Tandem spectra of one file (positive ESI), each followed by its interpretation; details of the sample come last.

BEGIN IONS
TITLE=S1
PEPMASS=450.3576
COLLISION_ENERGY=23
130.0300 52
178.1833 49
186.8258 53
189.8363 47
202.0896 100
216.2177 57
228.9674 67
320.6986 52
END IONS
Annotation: Best ion formula, uncertain: C27H48NO4+. A better scan would help confirm this. Much of the strong signal is not assigned to this ion. Elutes at 6.1 min.

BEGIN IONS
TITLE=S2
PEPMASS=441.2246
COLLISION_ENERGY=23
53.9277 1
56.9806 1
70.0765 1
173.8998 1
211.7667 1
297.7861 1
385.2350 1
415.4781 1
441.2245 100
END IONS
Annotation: Best ion formula, uncertain: C24H34NaO6+. A better scan would help confirm this. The spectrum may be mixed. Elutes at 6.1 min.

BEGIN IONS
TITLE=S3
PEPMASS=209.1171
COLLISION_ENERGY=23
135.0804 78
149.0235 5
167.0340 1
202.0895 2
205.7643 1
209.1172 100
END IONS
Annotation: Ion C12H17O3+, likely [M+H]+ of C12H16O3; structure open. (p = 0.72). Elutes at 6.1 min.
Assigned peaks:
  m/z 135.0804 C9H11O+ (C3H6O2 lost)
  m/z 209.1172 C12H17O3+ precursor
Possible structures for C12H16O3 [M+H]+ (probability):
  0.13 ethyl 2-(4-methoxyphenyl)propanoate, CCOC(=O)C(C)c1ccc(OC)cc1
  0.87 something else

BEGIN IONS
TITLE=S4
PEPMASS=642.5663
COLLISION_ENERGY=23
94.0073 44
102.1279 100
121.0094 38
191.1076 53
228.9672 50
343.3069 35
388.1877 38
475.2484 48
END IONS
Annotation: Best ion formula, uncertain: C38H76NO6+. Much of the strong signal is not assigned to this ion. Elutes at 6.2 min.

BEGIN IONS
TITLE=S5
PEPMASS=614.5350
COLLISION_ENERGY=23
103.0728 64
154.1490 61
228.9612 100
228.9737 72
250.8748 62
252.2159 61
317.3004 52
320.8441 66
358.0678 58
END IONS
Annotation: The ion is C36H72NO6+. A better scan would help confirm this. Much of the strong signal is not assigned to this ion. Elutes at 6.2 min.

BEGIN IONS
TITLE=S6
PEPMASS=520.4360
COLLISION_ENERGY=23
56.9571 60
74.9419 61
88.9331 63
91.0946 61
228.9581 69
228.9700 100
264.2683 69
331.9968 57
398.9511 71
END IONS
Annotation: Best ion formula, uncertain: C32H58NO4+. A better scan would help confirm this. Much of the strong signal is not assigned to this ion. Elutes at 6.2 min.

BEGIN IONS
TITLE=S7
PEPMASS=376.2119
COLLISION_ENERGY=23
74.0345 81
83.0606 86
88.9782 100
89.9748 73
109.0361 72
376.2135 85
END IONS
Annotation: Best ion formula, uncertain: C21H30NO5+. This ion alone may not settle the call. Much of the strong signal is not assigned to this ion. Elutes at 6.2 min.

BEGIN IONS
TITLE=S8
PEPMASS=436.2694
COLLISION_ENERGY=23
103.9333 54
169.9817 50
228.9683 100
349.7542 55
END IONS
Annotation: Best ion formula, uncertain: C24H38NO6+. This ion alone may not settle the call. Much of the strong signal is not assigned to this ion. Elutes at 6.2 min.

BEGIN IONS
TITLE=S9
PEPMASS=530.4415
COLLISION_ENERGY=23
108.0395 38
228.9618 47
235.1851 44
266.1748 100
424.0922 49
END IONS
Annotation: The ion is C30H60NO6+. A better scan would help confirm this. Much of the strong signal is not assigned to this ion. Elutes at 6.2 min.

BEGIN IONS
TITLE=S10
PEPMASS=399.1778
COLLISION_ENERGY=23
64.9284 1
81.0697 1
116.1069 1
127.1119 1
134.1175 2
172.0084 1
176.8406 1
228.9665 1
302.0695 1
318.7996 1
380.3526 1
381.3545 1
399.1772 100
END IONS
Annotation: Best ion formula, uncertain: C21H28NaO6+. This ion alone may not settle the call. Elutes at 6.2 min.

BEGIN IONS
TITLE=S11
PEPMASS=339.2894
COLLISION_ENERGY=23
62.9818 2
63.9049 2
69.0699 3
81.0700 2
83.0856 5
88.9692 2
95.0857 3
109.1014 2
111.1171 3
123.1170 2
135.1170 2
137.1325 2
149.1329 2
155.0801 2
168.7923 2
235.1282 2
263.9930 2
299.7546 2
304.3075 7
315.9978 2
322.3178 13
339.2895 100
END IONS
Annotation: The ion is C21H39O3+. The spectrum may be mixed. Elutes at 6.2 min.

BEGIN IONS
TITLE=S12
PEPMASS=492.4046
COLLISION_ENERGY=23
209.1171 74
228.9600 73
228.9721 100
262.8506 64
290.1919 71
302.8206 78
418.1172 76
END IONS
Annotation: Best ion formula, uncertain: C30H54NO4+. A better scan would help confirm this. Much of the strong signal is not assigned to this ion. Elutes at 6.3 min.

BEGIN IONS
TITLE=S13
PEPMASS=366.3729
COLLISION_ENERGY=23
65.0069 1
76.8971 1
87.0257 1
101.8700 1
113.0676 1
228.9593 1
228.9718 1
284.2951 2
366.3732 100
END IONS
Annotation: Best ion formula, uncertain: C24H48NO+. Elutes at 6.3 min.

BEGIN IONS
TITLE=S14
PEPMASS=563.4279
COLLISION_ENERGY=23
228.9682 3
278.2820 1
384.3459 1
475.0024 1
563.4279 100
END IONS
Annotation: Best ion formula, uncertain: C32H60NaO6+. This ion alone may not settle the call. Elutes at 6.3 min.

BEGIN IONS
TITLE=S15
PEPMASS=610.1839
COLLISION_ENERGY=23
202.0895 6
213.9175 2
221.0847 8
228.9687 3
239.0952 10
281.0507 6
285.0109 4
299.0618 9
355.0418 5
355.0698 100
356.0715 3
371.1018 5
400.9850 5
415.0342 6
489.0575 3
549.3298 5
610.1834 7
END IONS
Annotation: Reads as siloxane background ion. (p = 0.95). Elutes at 6.3 min.

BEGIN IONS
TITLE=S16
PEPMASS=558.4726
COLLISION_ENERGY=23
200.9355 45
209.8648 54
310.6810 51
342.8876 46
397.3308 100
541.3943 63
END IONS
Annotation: Best ion formula, uncertain: C32H64NO6+. Elutes at 6.3 min.

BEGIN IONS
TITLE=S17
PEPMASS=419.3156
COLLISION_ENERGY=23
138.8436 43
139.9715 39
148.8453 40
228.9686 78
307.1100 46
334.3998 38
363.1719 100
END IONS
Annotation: The ion is C26H43O4+. A better scan would help confirm this. Much of the strong signal is not assigned to this ion. Elutes at 6.3 min.

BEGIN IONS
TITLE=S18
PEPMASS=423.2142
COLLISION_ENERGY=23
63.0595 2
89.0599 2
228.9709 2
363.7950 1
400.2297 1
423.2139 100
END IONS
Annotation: Best ion formula, uncertain: C24H32NaO5+. This ion alone may not settle the call. Elutes at 6.3 min.

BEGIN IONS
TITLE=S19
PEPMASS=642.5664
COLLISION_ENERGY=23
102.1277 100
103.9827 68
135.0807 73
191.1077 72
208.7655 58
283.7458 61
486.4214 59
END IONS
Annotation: Best ion formula, uncertain: C38H76NO6+. A better scan would help confirm this. Much of the strong signal is not assigned to this ion. Elutes at 6.3 min.

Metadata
Organism: Homo sapiens
Mass spectrometer: Thermo Orbitrap Exploris 240
This injection: time: 48 hours post infection; treatment: HCMV infection (TB40/E-GFP); material: cultured fibroblast cells; strain: HFF-hTERT fibroblasts; sample source: Primary human fibroblast cells (HFF); chromatography: Reversed phase; Phenomenex Kinetex C18 (100 x 2.1mm,2.6um)
Data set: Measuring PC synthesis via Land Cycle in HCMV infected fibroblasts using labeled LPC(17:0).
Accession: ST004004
